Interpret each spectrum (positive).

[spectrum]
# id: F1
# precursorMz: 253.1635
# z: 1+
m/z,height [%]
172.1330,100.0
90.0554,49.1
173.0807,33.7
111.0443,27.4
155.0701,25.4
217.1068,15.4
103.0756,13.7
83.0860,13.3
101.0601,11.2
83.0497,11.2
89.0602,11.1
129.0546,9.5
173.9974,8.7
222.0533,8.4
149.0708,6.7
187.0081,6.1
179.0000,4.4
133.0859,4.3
The ion is C11H25O6+. This scan alone may not settle the call. Much of the strong signal is not assigned to this ion. It comes off at 2.3 min.

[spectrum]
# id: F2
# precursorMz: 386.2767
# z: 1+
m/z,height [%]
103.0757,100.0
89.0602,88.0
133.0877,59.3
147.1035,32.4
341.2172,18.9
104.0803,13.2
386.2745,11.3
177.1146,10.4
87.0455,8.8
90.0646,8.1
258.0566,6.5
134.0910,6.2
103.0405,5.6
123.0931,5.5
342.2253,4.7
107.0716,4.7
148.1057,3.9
Tentative composition C17H40NO8+. It comes off at 2.3 min.
Peaks: 87.0455 C4H7O2+ | 89.0602 C4H9O2+ | 103.0405 C4H7O3+ | 103.0757 C5H11O2+ | 107.0716 C4H11O3+ | 147.1035 C7H15O3+ | 341.2172 C15H33O8+ loss of C2H7N | 386.2745 precursor

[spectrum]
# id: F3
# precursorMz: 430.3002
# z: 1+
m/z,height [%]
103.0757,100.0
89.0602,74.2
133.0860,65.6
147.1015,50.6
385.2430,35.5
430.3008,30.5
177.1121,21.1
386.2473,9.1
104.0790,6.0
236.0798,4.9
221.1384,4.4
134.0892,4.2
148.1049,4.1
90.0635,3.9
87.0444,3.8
Losses from the precursor: C2H7N to 385.2430. Small ions: 89.0602 C4H9O2+. It comes off at 2.4 min.

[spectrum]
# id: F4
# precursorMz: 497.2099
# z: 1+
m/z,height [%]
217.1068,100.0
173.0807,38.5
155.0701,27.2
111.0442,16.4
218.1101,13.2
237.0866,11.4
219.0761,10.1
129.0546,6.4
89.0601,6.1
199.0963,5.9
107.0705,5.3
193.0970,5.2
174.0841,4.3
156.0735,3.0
Reads as magnesium adduct ion (MgC17H37N4O9S+). This scan alone may not settle the call. It comes off at 2.4 min.

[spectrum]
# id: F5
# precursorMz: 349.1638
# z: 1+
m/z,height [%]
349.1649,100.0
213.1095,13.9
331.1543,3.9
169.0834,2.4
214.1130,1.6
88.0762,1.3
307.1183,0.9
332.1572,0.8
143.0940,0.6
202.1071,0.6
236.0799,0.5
Losses from the precursor: H2O to 331.1543. Small ions: 88.0762 C4H10NO+. It comes off at 2.4 min.

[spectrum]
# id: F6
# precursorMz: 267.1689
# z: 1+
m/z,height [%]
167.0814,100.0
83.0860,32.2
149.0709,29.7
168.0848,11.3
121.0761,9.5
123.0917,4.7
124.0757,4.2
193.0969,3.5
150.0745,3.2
Tentative composition C14H23N2O3+. It comes off at 2.4 min.
Peaks: 83.0860 C6H11+ | 121.0761 C7H9N2+ | 123.0917 C7H11N2+ | 124.0757 C7H10NO+ | 149.0709 C8H9N2O+ | 167.0814 C8H11N2O2+

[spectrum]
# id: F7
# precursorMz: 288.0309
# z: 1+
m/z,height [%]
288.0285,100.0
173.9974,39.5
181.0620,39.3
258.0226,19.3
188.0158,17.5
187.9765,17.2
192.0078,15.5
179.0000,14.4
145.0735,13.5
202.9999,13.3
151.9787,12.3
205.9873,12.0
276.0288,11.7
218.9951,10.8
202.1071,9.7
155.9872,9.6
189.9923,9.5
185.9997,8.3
Ranked ion formulas (unconfirmed): C12H11NNaO4S+ 0.10. Losses from the precursor: CH2O to 258.0226, C5H8O4 to 155.9872. It comes off at 2.4 min.

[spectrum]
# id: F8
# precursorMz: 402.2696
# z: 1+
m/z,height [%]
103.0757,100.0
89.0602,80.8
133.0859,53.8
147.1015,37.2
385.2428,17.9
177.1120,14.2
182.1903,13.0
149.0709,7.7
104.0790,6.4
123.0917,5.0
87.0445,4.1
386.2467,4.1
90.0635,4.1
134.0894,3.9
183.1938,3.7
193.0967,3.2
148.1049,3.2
Likely COCCOCCOCCOCCOCCOCCOCCOCCO (C17H36O9, [M+NH4]+). Likely class: Organooxygen compounds. It comes off at 2.5 min.
Structure candidates for C17H36O9 [M+NH4]+, most likely first: 0.77 COCCOCCOCCOCCOCCOCCOCCOCCO | 0.23 not listed
Peaks: 87.0445 C4H7O2+ | 89.0602 C4H9O2+ | 103.0757 C5H11O2+ from *CCOCCOC | 147.1015 C7H15O3+ from *CCOCCOCCOC | 177.1120 C8H17O4+ | 182.1903 C12H24N+ | 385.2428 C17H37O9+ loss of NH3

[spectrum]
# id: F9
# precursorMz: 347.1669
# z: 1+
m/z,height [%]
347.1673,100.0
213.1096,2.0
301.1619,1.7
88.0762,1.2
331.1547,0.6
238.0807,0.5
Ion C14H28NaO8+, likely [M+Na]+ of C14H28O8; structure open. This ion alone may not settle the call. It comes off at 2.5 min.
Peaks: 213.1096 C9H18NaO4+ | 301.1619 C13H26NaO6+ loss of CH2O2 | 347.1673 precursor

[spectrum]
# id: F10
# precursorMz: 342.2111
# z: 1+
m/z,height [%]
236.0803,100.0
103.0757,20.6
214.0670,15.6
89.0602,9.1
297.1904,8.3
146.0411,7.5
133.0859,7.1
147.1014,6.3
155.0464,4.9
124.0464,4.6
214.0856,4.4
Tentative composition C14H32NO8+. This scan alone may not settle the call. Much of the strong signal is not assigned to this ion. It comes off at 2.5 min.

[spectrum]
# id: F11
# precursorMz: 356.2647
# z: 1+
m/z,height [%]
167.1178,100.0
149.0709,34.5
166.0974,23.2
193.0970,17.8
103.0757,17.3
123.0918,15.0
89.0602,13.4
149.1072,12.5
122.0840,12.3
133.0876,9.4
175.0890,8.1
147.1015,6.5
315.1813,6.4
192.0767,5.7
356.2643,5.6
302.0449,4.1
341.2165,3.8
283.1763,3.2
Small ions: 89.0602 C4H9O2+. It comes off at 2.5 min.

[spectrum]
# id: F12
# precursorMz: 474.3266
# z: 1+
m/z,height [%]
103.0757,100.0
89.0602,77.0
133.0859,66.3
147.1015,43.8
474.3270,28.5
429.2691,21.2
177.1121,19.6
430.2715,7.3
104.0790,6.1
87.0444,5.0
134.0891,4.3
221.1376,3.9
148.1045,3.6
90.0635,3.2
Ion C21H48NO10+, likely [M+NH4]+ of C21H44O10; structure open. Likely class: Organooxygen compounds. This scan alone may not settle the call. It comes off at 2.5 min.
Peaks: 87.0444 C4H7O2+ | 89.0602 C4H9O2+ | 103.0757 C5H11O2+ | 147.1015 C7H15O3+ | 177.1121 C8H17O4+ | 429.2691 C19H41O10+ loss of C2H7N | 474.3270 precursor

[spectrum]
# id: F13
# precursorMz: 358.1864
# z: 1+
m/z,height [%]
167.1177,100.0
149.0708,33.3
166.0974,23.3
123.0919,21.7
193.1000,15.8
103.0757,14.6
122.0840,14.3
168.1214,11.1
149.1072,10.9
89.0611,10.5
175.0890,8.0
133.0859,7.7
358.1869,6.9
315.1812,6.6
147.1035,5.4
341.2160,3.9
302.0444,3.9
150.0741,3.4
Ion C18H24N5O3+, likely [M+H]+ of C18H23N5O3; structure open. It comes off at 2.5 min.
Peaks: 103.0757 C5H11O2+ | 123.0919 C7H11N2+ | 147.1035 C7H15O3+ | 149.0708 C8H9N2O+ | 149.1072 C9H13N2+ | 166.0974 C8H12N3O+ | 167.1177 C9H15N2O+ | 175.0890 C10H11N2O+ | 193.1000 C15H13+ | 315.1812 C17H23N4O2+ loss of HNCO | 358.1869 precursor

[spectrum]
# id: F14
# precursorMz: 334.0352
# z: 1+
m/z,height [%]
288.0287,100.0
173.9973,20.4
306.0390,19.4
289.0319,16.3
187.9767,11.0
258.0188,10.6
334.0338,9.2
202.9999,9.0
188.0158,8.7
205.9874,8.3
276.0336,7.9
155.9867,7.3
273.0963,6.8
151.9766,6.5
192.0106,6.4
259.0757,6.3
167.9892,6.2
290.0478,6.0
Reads as iron adduct ion (FeC11H18O8+). It comes off at 2.6 min.

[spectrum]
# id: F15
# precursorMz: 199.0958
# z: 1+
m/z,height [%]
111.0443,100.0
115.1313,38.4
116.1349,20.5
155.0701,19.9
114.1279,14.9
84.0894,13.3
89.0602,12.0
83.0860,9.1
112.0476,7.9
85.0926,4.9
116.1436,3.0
Tentative composition C10H15O4+. It comes off at 2.6 min.
Peaks: 83.0860 C6H11+ | 89.0602 C4H9O2+ | 111.0443 C6H7O2+ loss of C4H8O2

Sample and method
Organism: Homo sapiens
MS platform: Q Exactive
Preparation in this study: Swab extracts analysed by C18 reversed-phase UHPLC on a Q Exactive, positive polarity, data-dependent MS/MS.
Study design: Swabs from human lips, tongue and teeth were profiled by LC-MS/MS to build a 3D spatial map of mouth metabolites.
Method: C18 RP-UHPLC, Q Exactive, positive mode
Material: mouth swab
Project: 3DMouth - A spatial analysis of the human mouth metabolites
